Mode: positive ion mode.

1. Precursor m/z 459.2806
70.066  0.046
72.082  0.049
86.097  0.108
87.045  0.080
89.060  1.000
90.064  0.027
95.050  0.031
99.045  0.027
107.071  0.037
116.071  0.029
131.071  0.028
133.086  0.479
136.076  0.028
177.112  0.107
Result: Small ions: 89.060 C4H9O2+, 87.045 C4H7O2+, 86.097 C5H12N+. Retention time: 4.1 min.

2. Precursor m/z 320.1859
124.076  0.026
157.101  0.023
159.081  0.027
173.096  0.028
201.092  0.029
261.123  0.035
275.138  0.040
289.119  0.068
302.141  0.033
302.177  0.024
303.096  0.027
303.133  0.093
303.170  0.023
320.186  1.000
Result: Precursor loses H2O to 302.177. Best ion formula, uncertain: C18H26NO4+. This scan alone may not settle the call. Retention time: 4.1 min.

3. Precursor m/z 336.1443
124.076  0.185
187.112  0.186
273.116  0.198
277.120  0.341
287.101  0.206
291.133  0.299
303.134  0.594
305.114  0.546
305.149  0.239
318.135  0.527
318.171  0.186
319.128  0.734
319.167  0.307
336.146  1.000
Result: Precursor loses H2O to 318.135. Best ion formula, uncertain: C17H22NO6+. Possibly formed in the source. Retention time: 4.1 min.

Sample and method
Listed for the study as a whole: Synechococcus, environmental samples
Mass spectrometer: Q Exactive
Method: Pos mode, MS2
Dataset: Dissolved organic matter and algal extract Interlab Study 2021
